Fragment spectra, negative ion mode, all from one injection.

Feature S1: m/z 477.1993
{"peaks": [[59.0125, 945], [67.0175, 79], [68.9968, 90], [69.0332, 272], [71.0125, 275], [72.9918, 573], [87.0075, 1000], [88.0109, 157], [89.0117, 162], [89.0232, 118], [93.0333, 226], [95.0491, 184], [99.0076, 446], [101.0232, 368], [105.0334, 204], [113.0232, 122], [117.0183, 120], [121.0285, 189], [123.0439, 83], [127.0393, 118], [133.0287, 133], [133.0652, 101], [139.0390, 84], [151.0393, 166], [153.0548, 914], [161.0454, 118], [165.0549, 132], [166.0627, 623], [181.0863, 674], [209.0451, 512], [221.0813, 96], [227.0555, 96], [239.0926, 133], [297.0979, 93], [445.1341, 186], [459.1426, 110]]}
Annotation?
Candidate ion formulas, none certain: C22H29N4O8- (87% of fragment height). Collision energy 27.5.

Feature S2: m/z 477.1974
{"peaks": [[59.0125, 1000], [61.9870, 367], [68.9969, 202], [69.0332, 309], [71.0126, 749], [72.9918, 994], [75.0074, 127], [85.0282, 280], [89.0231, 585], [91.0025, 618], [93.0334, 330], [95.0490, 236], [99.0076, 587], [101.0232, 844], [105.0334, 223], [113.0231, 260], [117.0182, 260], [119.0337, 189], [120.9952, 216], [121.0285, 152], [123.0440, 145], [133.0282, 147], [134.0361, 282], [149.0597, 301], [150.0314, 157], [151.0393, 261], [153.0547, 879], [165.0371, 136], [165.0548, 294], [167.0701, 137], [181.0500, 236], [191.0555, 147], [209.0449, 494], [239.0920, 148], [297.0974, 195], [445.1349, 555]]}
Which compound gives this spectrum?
The ion is C21H33O12-. Collision energy 27.5.

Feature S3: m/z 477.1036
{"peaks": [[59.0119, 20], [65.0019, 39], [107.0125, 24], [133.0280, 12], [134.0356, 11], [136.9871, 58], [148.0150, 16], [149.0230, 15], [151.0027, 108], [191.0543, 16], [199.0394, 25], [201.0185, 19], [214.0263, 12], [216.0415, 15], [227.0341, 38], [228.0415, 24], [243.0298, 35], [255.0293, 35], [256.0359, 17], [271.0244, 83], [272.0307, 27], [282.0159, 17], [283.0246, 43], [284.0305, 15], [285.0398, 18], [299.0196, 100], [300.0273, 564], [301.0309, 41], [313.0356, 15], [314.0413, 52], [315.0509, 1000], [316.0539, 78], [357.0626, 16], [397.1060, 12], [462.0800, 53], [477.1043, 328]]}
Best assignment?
Tentatively Neochilenin, COc1c(-c2ccc(OC3OC(CO)C(O)C(O)C3O)c(O)c2)oc2cc(O)cc(O)c2c1=O or a related isomer (C22H22O12, [M-H]-). Class: Flavonoids. Estimated probability 0.52. Collision energy 27.5.
Peaks: m/z 300.0273 C15H8O7-•; m/z 315.0509 C16H11O7- loss of C6H10O5; m/z 477.1043 C22H21O12- (precursor)

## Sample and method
Study organism: Lonicera japonica
Acquired on: Q Exactive
Project: Reference metabolome of Lonicera japonica, several tissues, redundant spectra removed
